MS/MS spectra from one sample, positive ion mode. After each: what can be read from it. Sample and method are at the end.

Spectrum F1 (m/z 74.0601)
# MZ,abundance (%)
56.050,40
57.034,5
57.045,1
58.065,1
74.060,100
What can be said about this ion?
Likely formula C3H7NO ([M+H]+, ion C3H8NO+). Eluted at 5.4 min.
Possible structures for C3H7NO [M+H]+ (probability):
  Aminoacetone, CC(=O)CN 0.42
  Acetone oxime, CC(C)=NO 0.06
  N-Methylacetamide, CNC(C)=O 0.03
  3-Aminopropanal, NCCC=O 0.03
  none of these 0.46
Fragment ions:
  56.050 C3H6N+ loss of H2O
  57.034 C3H5O+ loss of NH3
  74.060 precursor

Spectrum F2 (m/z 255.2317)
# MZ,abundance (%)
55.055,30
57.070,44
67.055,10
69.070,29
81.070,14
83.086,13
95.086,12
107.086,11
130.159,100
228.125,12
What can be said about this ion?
Composition C16H31O2+; not identified further. This scan alone may not settle the call. Eluted at 5.2 min.
Fragment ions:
  55.055 C4H7+
  57.070 C4H9+
  67.055 C5H7+
  69.070 C5H9+
  81.070 C6H9+
  83.086 C6H11+
  95.086 C7H11+
  107.086 C8H11+

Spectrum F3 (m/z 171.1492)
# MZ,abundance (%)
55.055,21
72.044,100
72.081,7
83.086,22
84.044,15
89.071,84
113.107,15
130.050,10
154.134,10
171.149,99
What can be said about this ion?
Likely formula C9H18N2O ([M+H]+, ion C9H19N2O+). Eluted at 5.2 min.
Possible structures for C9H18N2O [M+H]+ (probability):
  3-Cyclohexyl-1,1-dimethylurea, CN(C)C(=O)NC1CCCCC1 0.27
  none of these 0.73
Fragment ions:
  55.055 C4H7+
  72.044 C3H6NO+ loss of C6H13N
  72.081 C4H10N+ loss of C5H9NO
  83.086 C6H11+ loss of C3H8N2O
  84.044 C4H6NO+ loss of C5H13N
  89.071 C3H9N2O+ loss of C6H10
  113.107 C6H13N2+ loss of C3H6O
  171.149 precursor

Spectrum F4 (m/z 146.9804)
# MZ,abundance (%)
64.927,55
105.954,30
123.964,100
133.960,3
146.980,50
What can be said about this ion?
Reads as inorganic or metal-containing ion. Eluted at 5.6 min.

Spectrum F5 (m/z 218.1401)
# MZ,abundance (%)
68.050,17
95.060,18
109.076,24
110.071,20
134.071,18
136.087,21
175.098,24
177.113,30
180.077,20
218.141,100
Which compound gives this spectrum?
Composition C11H16N5+; not identified further. This scan alone may not settle the call. Eluted at 5.3 min.
Fragment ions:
  68.050 C4H6N+
  95.060 C5H7N2+
  109.076 C6H9N2+
  110.071 C5H8N3+
  134.071 C7H8N3+ loss of C4H8N2
  136.087 C7H10N3+ loss of C4H6N2
  175.098 C9H11N4+ loss of C2H5N
  218.141 precursor

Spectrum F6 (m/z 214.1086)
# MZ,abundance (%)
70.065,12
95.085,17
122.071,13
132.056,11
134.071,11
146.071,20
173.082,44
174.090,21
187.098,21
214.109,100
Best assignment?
Tentative composition C11H12N5+. Eluted at 5.4 min.
Fragment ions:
  70.065 C4H8N+
  122.071 C6H8N3+ loss of C5H4N2
  132.056 C7H6N3+ loss of C4H6N2
  134.071 C7H8N3+ loss of C4H4N2
  146.071 C8H8N3+ loss of C3H4N2
  173.082 C9H9N4+ loss of C2H3N
  174.090 C9H10N4+•
  187.098 C10H11N4+ loss of HCN
  214.109 precursor

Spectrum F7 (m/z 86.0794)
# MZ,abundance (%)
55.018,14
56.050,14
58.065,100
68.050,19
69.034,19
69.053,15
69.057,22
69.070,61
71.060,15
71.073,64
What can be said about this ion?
Likely formula C4H8N2 ([M+H]+, ion C4H9N2+). What was isolated is the M+1 isotope of that ion. Eluted at 5.4 min.

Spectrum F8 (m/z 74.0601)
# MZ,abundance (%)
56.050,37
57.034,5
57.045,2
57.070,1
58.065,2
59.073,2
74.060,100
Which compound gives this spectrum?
Likely formula C3H7NO ([M+H]+, ion C3H8NO+). Eluted at 5.6 min.
Possible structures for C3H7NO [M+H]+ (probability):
  Aminoacetone, CC(=O)CN 0.42
  Acetone oxime, CC(C)=NO 0.06
  N-Methylacetamide, CNC(C)=O 0.03
  3-Aminopropanal, NCCC=O 0.03
  none of these 0.46
Fragment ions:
  56.050 C3H6N+ loss of H2O
  57.034 C3H5O+ loss of NH3
  74.060 precursor

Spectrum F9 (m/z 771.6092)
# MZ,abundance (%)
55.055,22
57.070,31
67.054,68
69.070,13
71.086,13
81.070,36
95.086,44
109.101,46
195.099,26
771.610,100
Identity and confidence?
Tentative composition C46H84NaO7+. Eluted at 5.0 min.
Fragment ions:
  55.055 C4H7+
  57.070 C4H9+
  67.054 C5H7+
  69.070 C5H9+
  71.086 C5H11+
  81.070 C6H9+
  95.086 C7H11+
  109.101 C8H13+
  195.099 C9H16NaO3+
  771.610 precursor

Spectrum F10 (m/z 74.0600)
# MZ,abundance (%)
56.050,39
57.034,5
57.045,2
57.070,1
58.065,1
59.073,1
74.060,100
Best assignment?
Likely formula C3H7NO ([M+H]+, ion C3H8NO+). Eluted at 5.2 min.
Possible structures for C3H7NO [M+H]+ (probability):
  Aminoacetone, CC(=O)CN 0.42
  Acetone oxime, CC(C)=NO 0.06
  N-Methylacetamide, CNC(C)=O 0.03
  3-Aminopropanal, NCCC=O 0.03
  none of these 0.46
Fragment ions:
  56.050 C3H6N+ loss of H2O
  57.034 C3H5O+ loss of NH3
  74.060 precursor

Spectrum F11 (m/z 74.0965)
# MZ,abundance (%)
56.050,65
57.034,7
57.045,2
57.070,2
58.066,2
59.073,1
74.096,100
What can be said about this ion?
Tentative composition C4H12N+. Eluted at 5.5 min.

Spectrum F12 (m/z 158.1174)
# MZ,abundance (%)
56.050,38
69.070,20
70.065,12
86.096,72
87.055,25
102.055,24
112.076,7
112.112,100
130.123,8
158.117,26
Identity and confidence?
Likely formula C8H15NO2 ([M+H]+, ion C8H16NO2+). Likely class: Carboxylic acids and derivatives. Eluted at 5.0 min.
Possible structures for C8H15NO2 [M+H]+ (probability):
  2-(ethenylamino)-4-methylpentanoic acid, C=CNC(CC(C)C)C(=O)O 0.13
  2-methyl-4-(2-methylpropyl)-1,3-oxazolidin-5-one, CC(C)CC1NC(C)OC1=O 0.04
  none of these 0.83
Fragment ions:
  56.050 C3H6N+
  69.070 C5H9+ loss of C3H7NO2
  70.065 C4H8N+ loss of C4H8O2
  86.096 C5H12N+ loss of C3H4O2
  102.055 C4H8NO2+ loss of C4H8
  112.076 C6H10NO+ loss of C2H6O
  112.112 C7H14N+ loss of CH2O2
  130.123 C7H16NO+ loss of CO
  158.117 precursor

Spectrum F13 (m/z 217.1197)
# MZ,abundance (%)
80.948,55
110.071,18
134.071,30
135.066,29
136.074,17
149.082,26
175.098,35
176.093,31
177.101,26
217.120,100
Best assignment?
Tentative composition C10H13N6+. This scan alone may not settle the call. Eluted at 5.3 min.
Fragment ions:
  110.071 C5H8N3+
  134.071 C7H8N3+ loss of C3H5N3
  135.066 C6H7N4+ loss of C4H6N2
  136.074 C6H8N4+•
  149.082 C7H9N4+ loss of C3H4N2
  175.098 C9H11N4+ loss of CH2N2
  176.093 C8H10N5+ loss of C2H3N
  177.101 C8H11N5+•
  217.120 precursor

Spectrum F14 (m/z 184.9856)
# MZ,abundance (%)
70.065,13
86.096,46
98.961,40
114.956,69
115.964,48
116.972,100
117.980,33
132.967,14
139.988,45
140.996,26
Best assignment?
Reads as inorganic or metal-containing ion. Eluted at 5.4 min.

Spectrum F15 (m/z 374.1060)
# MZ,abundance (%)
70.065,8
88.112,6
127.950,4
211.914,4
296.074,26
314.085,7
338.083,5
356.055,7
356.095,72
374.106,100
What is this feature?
Likely formula C13H21NO10 ([M+Na]+, ion C13H21NNaO10+). Likely class: Organooxygen compounds. Eluted at 5.1 min.
Possible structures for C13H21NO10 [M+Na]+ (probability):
  N-Acetyl-9-O-acetylneuraminic acid, CC(=O)NC1C(O)CC(O)(C(=O)O)OC1C(O)C(O)COC(C)=O 0.21
  CC(=O)NC1C(OC(C)=O)CC(O)(C(=O)O)OC1C(O)C(O)CO 0.18
  7-O-Acetyl-N-acetylneuraminic acid, CC(=O)NC1C(O)CC(O)(C(=O)O)OC1C(OC(C)=O)C(O)CO 0.11
  CC(=O)N(C(C)=O)C1C(O)CC(O)(C(=O)O)OC1C(O)C(O)CO 0.04
  none of these 0.46
Fragment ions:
  70.065 C4H8N+
  88.112 C5H14N+
  296.074 C11H15NNaO7+ loss of C2H6O3
  314.085 C11H17NNaO8+ loss of C2H4O2
  356.095 C13H19NNaO9+ loss of H2O
  374.106 precursor

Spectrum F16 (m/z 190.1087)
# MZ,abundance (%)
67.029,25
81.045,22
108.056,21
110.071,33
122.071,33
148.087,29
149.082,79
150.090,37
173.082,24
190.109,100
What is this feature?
Composition C9H12N5+; not identified further. This scan alone may not settle the call. Eluted at 5.3 min.
Fragment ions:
  67.029 C3H3N2+
  81.045 C4H5N2+
  108.056 C5H6N3+ loss of C4H6N2
  110.071 C5H8N3+ loss of C4H4N2
  122.071 C6H8N3+ loss of C3H4N2
  148.087 C8H10N3+ loss of CH2N2
  149.082 C7H9N4+ loss of C2H3N
  150.090 C7H10N4+•
  173.082 C9H9N4+ loss of NH3
  190.109 precursor

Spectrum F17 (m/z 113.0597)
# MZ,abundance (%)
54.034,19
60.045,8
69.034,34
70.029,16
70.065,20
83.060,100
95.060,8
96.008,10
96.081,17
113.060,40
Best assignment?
By mass alone: 83.060 C4H7N2+, 70.029 C3H4NO+, 69.034 C4H5O+, 54.034 C3H4N+. No formula scored well. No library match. Eluted at 5.0 min.

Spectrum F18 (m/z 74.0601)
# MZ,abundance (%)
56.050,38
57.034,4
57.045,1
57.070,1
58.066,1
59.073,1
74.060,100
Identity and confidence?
Likely formula C3H7NO ([M+H]+, ion C3H8NO+). Eluted at 5.0 min.
Possible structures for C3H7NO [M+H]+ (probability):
  Aminoacetone, CC(=O)CN 0.42
  Acetone oxime, CC(C)=NO 0.06
  N-Methylacetamide, CNC(C)=O 0.03
  3-Aminopropanal, NCCC=O 0.03
  none of these 0.46
Fragment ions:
  56.050 C3H6N+ loss of H2O
  57.034 C3H5O+ loss of NH3
  74.060 precursor

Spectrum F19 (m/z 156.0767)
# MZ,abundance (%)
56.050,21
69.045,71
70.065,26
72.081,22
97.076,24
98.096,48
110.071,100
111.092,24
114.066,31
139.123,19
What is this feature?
Likely histidine, NC(Cc1c[nH]cn1)C(=O)O (C6H9N3O2, [M+H]+). Eluted at 5.1 min.
Possible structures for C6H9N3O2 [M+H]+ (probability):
  histidine, NC(Cc1c[nH]cn1)C(=O)O 0.71
  none of these 0.29
Fragment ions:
  56.050 C3H6N+
  69.045 C3H5N2+ loss of C3H5NO2
  70.065 C4H8N+ loss of C2H2N2O2
  72.081 C4H10N+ loss of C2N2O2
  97.076 C5H9N2+ loss of CHNO2
  110.071 C5H8N3+ histidine immonium
  114.066 C4H8N3O+ loss of C2H2O

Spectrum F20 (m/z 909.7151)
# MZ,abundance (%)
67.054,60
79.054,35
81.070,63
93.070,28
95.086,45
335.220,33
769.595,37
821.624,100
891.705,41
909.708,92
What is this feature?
Mass differences fit H2O to 891.705. By mass alone: 95.086 C7H11+, 93.070 C7H9+, 81.070 C6H9+, 79.054 C6H7+, 67.054 C5H7+. No formula scored well. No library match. Eluted at 5.4 min.

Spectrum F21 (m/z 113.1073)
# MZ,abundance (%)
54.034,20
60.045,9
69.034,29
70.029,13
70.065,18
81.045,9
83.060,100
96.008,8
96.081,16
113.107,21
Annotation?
Likely formula C6H12N2 ([M+H]+, ion C6H13N2+). Eluted at 5.4 min.
Fragment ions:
  54.034 C3H4N+ loss of C3H9N
  70.065 C4H8N+ loss of C2H5N
  83.060 C4H7N2+ loss of C2H6
  96.081 C6H10N+ loss of NH3
  113.107 precursor

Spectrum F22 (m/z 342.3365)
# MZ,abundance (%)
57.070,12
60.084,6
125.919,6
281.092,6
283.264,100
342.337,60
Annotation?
[M]+ of C21H44NO2; a weak lead is hexadecanoylcholine, CCCCCCCCCCCCCCCC(=O)OCC[N+](C)(C)C or something close to it. Likely class: Organonitrogen compounds. Eluted at 5.3 min.
Possible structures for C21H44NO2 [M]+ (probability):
  hexadecanoylcholine, CCCCCCCCCCCCCCCC(=O)OCC[N+](C)(C)C 0.70
  none of these 0.30
Fragment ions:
  57.070 C4H9+
  283.264 C18H35O2+ loss of C3H9N
  342.337 precursor

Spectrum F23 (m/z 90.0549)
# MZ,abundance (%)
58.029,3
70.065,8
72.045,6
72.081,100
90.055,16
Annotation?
Composition C3H8NO2+; not identified further. Much of the strong signal is not assigned to this ion. Eluted at 5.3 min.

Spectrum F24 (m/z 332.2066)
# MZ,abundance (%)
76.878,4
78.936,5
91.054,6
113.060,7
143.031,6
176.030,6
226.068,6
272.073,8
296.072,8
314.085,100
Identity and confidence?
By mass alone: 113.060 C6H9O2+, 91.054 C7H7+. No formula scored well. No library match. Eluted at 5.3 min.

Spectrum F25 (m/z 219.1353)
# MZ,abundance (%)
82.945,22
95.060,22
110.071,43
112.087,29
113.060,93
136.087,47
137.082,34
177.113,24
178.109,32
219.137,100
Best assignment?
Tentative composition C10H15N6+. Eluted at 5.2 min.
Fragment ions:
  95.060 C5H7N2+
  110.071 C5H8N3+
  112.087 C5H10N3+
  136.087 C7H10N3+ loss of C3H5N3
  137.082 C6H9N4+ loss of C4H6N2
  178.109 C8H12N5+ loss of C2H3N
  219.137 precursor

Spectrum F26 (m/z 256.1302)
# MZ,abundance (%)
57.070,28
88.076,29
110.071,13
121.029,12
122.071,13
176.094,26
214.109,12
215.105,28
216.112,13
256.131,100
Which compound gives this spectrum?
Tentative composition C12H14N7+. This ion alone may not settle the call. Eluted at 5.4 min.
Fragment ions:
  57.070 C4H9+
  110.071 C5H8N3+
  122.071 C6H8N3+
  176.094 C8H10N5+ loss of C4H4N2
  214.109 C11H12N5+ loss of CH2N2
  215.105 C10H11N6+ loss of C2H3N
  216.112 C10H12N6+•
  256.131 precursor

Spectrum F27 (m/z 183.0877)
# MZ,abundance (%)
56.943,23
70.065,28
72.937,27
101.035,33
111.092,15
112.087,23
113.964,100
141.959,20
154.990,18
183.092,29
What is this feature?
Tentative composition C7H11N4O2+. The call may need more than this one scan. Eluted at 5.0 min.

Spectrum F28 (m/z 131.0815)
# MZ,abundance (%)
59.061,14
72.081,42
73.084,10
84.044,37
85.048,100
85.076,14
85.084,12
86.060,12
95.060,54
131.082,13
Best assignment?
Likely formula C5H10N2O2 ([M+H]+, ion C5H11N2O2+). Eluted at 5.3 min.
Fragment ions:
  59.061 C2H7N2+ loss of C3H4O2
  72.081 C4H10N+ loss of CHNO2
  84.044 C4H6NO+ loss of CH5NO
  85.076 C4H9N2+ loss of CH2O2
  86.060 C4H8NO+ loss of CH3NO
  95.060 C5H7N2+ loss of 2 H2O
  131.082 precursor

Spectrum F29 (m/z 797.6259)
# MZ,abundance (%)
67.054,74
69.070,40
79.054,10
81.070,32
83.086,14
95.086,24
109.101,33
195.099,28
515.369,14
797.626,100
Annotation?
Tentative composition C48H86NaO7+. Likely class: Glycerolipids. Eluted at 5.0 min.
Fragment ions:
  67.054 C5H7+
  69.070 C5H9+
  79.054 C6H7+
  81.070 C6H9+
  83.086 C6H11+
  95.086 C7H11+
  109.101 C8H13+
  195.099 C9H16NaO3+
  797.626 precursor

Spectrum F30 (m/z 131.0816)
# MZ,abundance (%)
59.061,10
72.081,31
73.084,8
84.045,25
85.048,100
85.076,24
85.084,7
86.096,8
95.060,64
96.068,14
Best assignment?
Likely formula C5H10N2O2 ([M+H]+, ion C5H11N2O2+). Eluted at 5.0 min.
Fragment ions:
  59.061 C2H7N2+ loss of C3H4O2
  72.081 C4H10N+ loss of CHNO2
  84.045 C4H6NO+ loss of CH5NO
  85.076 C4H9N2+ loss of CH2O2
  95.060 C5H7N2+ loss of 2 H2O

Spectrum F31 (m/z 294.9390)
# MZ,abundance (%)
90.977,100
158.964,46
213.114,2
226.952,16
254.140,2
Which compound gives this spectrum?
Reads as inorganic or metal-containing ion. Eluted at 5.5 min.

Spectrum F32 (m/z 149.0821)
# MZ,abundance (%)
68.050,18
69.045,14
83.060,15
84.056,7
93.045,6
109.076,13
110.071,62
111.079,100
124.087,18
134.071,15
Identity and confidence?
Tentative composition C7H9N4+. Eluted at 5.2 min.

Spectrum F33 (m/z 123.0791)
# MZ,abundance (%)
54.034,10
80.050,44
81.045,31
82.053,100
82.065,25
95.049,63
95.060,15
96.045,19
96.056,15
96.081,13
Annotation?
By mass alone: 96.056 C4H6N3+, 95.060 C5H7N2+, 95.049 C6H7O+, 82.065 C5H8N+, 81.045 C4H5N2+, 80.050 C5H6N+, 54.034 C3H4N+. No formula scored well. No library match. Eluted at 5.4 min.

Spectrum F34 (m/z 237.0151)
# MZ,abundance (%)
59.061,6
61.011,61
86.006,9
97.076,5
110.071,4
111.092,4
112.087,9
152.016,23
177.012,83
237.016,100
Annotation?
[M+H]+ of C10H8N2OS2; best candidate, uncertain: 2-(4,5-dihydro-1,3-thiazol-2-yl)-1,3-benzothiazol-6-ol, Oc1ccc2nc(C3=NCCS3)sc2c1. Likely class: Benzothiazoles. Eluted at 5.0 min.
Possible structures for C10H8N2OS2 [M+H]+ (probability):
  2-(4,5-dihydro-1,3-thiazol-2-yl)-1,3-benzothiazol-6-ol, Oc1ccc2nc(C3=NCCS3)sc2c1 0.52
  none of these 0.48
Fragment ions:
  61.011 C2H5S+
  86.006 C3H4NS+
  152.016 C7H6NOS+ loss of C3H3NS
  177.012 C8H5N2OS+ loss of C2H4S
  237.016 precursor

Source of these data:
MS platform: Q Exactive
Run type: blank
Method: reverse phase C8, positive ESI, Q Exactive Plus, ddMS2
Title: Mice GIMap Large-Intestine Positive
